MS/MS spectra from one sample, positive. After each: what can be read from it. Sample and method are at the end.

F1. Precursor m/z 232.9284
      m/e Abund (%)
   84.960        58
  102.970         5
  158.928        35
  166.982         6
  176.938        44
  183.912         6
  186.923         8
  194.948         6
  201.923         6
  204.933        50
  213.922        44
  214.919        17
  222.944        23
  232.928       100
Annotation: Likely inorganic or metal-containing ion. Estimated probability 0.80. RT 1.5 min.

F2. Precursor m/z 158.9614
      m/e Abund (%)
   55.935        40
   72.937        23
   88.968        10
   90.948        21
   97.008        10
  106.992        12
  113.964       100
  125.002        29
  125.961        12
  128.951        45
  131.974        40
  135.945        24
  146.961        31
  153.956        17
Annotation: Likely inorganic or metal-containing ion. Estimated probability 0.80. RT 1.7 min.

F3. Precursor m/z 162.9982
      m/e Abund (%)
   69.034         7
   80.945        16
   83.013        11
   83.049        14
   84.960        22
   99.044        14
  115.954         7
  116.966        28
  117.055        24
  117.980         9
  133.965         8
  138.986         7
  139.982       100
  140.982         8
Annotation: Likely inorganic or metal-containing ion. A better scan would help confirm this. Estimated probability 0.78. RT 1.7 min.

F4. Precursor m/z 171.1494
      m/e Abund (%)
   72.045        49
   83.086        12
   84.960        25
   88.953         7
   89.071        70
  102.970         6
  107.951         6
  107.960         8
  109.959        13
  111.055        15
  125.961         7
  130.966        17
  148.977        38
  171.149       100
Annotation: [M+H]+ of C9H18N2O; best candidate, uncertain: 3-Cyclohexyl-1,1-dimethylurea, CN(C)C(=O)NC1CCCCC1. Estimated probability 0.52. RT 1.7 min.
Annotated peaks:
72.045: C3H6NO+ (loss of C6H13N)
83.086: C6H11+ (loss of C3H8N2O)
89.071: C3H9N2O+ (loss of C6H10)
171.149: precursor
Possible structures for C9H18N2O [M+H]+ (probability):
3-Cyclohexyl-1,1-dimethylurea, CN(C)C(=O)NC1CCCCC1, p=0.52
none of these, p=0.48

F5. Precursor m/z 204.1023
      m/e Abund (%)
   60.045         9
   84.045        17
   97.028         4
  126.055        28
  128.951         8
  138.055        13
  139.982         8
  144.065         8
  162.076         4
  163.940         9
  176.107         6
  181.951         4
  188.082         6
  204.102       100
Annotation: Best ion formula, uncertain: C12H14NO2+. A better scan would help confirm this. Estimated probability 0.82. RT 1.8 min.
Annotated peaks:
60.045: C2H6NO+
84.045: C4H6NO+
97.028: C5H5O2+
126.055: C6H8NO2+ (loss of C6H6)
138.055: C7H8NO2+ (loss of C5H6)
176.107: C11H14NO+ (loss of CO)
204.102: precursor

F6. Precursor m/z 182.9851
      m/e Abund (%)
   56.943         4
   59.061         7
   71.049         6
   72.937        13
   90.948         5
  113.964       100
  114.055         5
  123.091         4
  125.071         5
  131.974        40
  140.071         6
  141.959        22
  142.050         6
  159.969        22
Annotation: Likely inorganic or metal-containing ion. Estimated probability 0.80. RT 1.8 min.

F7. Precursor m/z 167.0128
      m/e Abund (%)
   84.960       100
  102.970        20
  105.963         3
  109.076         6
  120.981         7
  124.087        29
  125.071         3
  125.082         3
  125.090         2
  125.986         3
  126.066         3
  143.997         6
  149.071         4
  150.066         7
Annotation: Likely inorganic or metal-containing ion. Estimated probability 0.80. RT 1.9 min.

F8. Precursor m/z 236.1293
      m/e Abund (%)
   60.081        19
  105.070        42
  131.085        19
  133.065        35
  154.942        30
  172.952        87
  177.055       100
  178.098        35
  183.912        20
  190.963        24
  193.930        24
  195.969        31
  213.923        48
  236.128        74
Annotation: By mass alone: 131.085 C10H11+, 105.070 C8H9+, 60.081 C3H10N+. RT 1.9 min.

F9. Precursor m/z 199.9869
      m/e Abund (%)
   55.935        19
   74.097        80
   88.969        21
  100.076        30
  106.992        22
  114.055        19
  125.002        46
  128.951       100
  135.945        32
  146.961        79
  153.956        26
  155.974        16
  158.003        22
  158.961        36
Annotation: Likely inorganic or metal-containing ion. Estimated probability 0.80. RT 1.9 min.

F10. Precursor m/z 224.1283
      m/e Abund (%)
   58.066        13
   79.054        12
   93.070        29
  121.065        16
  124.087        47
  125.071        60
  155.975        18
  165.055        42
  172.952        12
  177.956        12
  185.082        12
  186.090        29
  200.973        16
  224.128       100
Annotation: Best ion formula, uncertain: C12H18NO3+. RT 1.9 min.

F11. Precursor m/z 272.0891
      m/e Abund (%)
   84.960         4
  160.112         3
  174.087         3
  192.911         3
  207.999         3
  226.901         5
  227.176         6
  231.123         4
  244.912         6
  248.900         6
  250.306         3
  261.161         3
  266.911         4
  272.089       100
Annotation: Best ion formula, uncertain: C13H15NNaO4+. Another ion of the same compound would help confirm this. RT 1.9 min.

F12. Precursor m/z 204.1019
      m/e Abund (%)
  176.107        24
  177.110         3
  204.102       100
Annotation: Best ion formula, uncertain: C12H14NO2+. Estimated probability 0.87. RT 2.0 min.
Annotated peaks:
176.107: C11H14NO+ (loss of CO)
204.102: precursor

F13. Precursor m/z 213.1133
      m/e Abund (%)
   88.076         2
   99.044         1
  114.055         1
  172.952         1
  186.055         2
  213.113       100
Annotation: Best ion formula, uncertain: C11H17O4+. A better scan would help confirm this. RT 2.0 min.

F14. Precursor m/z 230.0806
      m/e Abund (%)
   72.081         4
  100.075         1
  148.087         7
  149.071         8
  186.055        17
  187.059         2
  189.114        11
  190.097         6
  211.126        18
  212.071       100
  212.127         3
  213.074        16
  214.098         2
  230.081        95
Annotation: C13H12NO3+; most likely C13H11NO3 as [M+H]+. No structure assigned. Estimated probability 0.72. RT 2.0 min.
Annotated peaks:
186.055: C11H8NO2+ (loss of C2H4O)
212.071: C13H10NO2+ (loss of H2O)
230.081: precursor

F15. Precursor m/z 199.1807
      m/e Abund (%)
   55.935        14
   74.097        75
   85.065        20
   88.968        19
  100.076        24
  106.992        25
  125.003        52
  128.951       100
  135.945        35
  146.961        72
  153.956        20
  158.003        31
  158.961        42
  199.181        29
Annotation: Best ion formula, uncertain: C11H23N2O+. A better scan would help confirm this. Much of the strong signal is not assigned to this ion. RT 2.0 min.

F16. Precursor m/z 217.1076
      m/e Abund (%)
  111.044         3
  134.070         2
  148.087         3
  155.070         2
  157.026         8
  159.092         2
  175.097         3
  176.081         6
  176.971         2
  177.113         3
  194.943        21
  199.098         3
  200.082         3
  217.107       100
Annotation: Best ion formula, uncertain: C10H17O5+. This spectrum alone may not be enough to confirm it. RT 2.0 min.

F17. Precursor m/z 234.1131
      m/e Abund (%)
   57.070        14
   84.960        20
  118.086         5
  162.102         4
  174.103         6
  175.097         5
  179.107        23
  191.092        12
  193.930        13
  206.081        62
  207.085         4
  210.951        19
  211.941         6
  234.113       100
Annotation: Composition C13H16NO3+; not identified further. A better scan would help confirm this. Estimated probability 0.97. RT 2.0 min.
Annotated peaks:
57.070: C4H9+
118.086: C5H12NO2+
179.107: C11H15O2+ (loss of C2HNO)
206.081: C11H12NO3+ (loss of C2H4)
234.113: precursor

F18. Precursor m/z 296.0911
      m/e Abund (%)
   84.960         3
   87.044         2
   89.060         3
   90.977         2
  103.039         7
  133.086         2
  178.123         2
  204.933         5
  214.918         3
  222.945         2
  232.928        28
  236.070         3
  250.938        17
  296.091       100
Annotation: Likely inorganic or metal-containing ion. Estimated probability 0.80. RT 2.1 min.

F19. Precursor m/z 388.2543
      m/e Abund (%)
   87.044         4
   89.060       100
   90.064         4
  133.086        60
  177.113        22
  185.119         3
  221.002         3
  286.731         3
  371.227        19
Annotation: [M+NH4]+ of C16H34O9, probably Octaethylene glycol, OCCOCCOCCOCCOCCOCCOCCOCCO. Class: Organooxygen compounds. Estimated probability 0.90. RT 2.1 min.
Annotated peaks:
89.060: C4H9O2+ (*CCOCCO)
133.086: C6H13O3+ (*CCOCCOCCO)
177.113: C8H17O4+ (*CCOCCOCCOCCO)
371.227: C16H35O9+ (loss of NH3)
Possible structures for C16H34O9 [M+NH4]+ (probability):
Octaethylene glycol, OCCOCCOCCOCCOCCOCCOCCOCCO, p=0.90
none of these, p=0.10

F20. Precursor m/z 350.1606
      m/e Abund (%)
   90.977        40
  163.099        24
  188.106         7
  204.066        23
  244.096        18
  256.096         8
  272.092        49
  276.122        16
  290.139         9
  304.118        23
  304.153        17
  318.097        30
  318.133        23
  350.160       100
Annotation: C18H24NO6+; most likely C18H23NO6 as [M+H]+. No structure assigned. Estimated probability 0.81. RT 2.1 min.
Annotated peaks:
163.099: C10H13NO+•
188.106: C12H14NO+
204.066: C11H10NO3+
244.096: C14H14NO3+
256.096: C15H14NO3+ (loss of C3H10O3)
272.092: C15H14NO4+ (loss of C3H10O2)
276.122: C15H18NO4+ (loss of C3H6O2)
290.139: C16H20NO4+ (loss of C2H4O2)
304.118: C16H18NO5+ (loss of C2H6O)
304.153: C17H22NO4+ (loss of CH2O2)
318.133: C17H20NO5+ (loss of CH4O)
350.160: precursor
Possible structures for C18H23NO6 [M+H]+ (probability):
CCOC(=O)C1(C#N)C(c2ccccc2)C(OC)(OC)C1(OC)OC, p=0.14
none of these, p=0.86

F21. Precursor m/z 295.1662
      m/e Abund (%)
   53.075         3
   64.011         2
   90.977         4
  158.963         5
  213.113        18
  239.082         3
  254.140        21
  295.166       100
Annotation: Best ion formula, uncertain: C16H19N6+. Estimated probability 0.73. RT 2.1 min.
Annotated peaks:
213.113: C12H13N4+ (loss of C4H6N2)
254.140: C14H16N5+ (loss of C2H3N)
295.166: precursor

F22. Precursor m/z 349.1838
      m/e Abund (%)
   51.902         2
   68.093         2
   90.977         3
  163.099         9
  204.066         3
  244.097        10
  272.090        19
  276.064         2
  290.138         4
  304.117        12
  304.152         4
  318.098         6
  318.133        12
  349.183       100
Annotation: Composition C14H30NaO8+; not identified further. Another ion of the same compound would help confirm this. RT 2.1 min.

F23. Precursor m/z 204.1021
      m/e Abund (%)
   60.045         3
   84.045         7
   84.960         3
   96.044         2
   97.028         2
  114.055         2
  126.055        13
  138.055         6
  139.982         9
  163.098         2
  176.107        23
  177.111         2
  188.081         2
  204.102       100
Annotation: Best ion formula, uncertain: C12H14NO2+. A better scan would help confirm this. Estimated probability 0.83. RT 2.1 min.
Annotated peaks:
60.045: C2H6NO+
84.045: C4H6NO+
96.044: C5H6NO+
97.028: C5H5O2+
114.055: C5H8NO2+ (loss of C7H6)
126.055: C6H8NO2+ (loss of C6H6)
138.055: C7H8NO2+ (loss of C5H6)
176.107: C11H14NO+ (loss of CO)
204.102: precursor

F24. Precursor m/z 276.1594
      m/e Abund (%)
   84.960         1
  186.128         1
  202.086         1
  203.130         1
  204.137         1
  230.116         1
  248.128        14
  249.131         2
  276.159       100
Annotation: Best ion formula, uncertain: C16H22NO3+. Estimated probability 0.67. RT 2.2 min.
Annotated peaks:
186.128: C13H16N+ (loss of C3H6O3)
202.086: C12H12NO2+ (loss of C4H10O)
203.130: C13H17NO+•
230.116: C14H16NO2+ (loss of C2H6O)
248.128: C14H18NO3+ (loss of C2H4)
276.159: precursor

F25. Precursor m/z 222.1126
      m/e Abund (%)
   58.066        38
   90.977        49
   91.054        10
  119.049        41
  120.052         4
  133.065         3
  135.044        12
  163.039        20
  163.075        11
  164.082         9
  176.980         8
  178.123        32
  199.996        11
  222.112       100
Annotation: Composition C12H16NO3+; not identified further. Estimated probability 1.00. RT 2.2 min.
Annotated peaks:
58.066: C3H8N+
91.054: C7H7+
119.049: C8H7O+
133.065: C9H9O+ (loss of C3H7NO2)
135.044: C8H7O2+ (loss of C4H9NO)
163.039: C9H7O3+ (loss of C3H9N)
163.075: C10H11O2+ (loss of C2H5NO)
178.123: C11H16NO+ (loss of CO2)
222.112: precursor
Possible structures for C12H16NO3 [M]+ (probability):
C[N+](C)(C)CC(=O)c1ccc(C(=O)O)cc1 (in silico), p=0.09
C[N+](C)(C)C(C(=O)O)C(=O)c1ccccc1 (in silico), p=0.07
none of these, p=0.84

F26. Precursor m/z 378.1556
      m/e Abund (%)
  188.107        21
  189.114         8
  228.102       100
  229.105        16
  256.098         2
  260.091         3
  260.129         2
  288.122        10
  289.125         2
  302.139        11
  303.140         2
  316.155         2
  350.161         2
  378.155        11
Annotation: Candidate ion formulas, none certain: C19H24NO7+ (90% of fragment height). Under C19H24NO7+: assigned ions: 302.139 C17H20NO4+, 288.122 C16H18NO4+, 228.102 C14H14NO2+, 188.107 C12H14NO+. RT 2.2 min.

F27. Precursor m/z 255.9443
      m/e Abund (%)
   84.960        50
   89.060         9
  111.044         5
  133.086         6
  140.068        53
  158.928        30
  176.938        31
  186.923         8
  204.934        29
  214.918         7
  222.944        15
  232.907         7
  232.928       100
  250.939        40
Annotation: Likely inorganic or metal-containing ion. Estimated probability 0.80. RT 2.2 min.

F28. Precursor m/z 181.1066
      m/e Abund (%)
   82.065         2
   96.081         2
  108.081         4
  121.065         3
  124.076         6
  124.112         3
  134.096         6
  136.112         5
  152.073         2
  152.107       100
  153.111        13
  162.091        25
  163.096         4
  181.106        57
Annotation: No confident match or formula. RT 2.2 min.

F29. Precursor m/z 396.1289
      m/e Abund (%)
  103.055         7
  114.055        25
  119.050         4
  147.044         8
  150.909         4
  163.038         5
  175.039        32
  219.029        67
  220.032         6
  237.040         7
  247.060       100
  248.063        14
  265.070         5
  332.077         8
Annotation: By mass alone: 114.055 C5H8NO2+, 103.055 C8H7+. RT 2.2 min.

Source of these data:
Species: Mus musculus
Mass spectrometer: Q Exactive
Preparation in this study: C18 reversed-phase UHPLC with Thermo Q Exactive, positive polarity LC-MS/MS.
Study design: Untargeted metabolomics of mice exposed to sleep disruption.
Material: standard mix
Method: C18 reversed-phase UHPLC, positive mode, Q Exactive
Strain: C57BL/6N
Run type: standard
Data set: ONR MouseStudy
Tags: Sleep disruption
MassIVE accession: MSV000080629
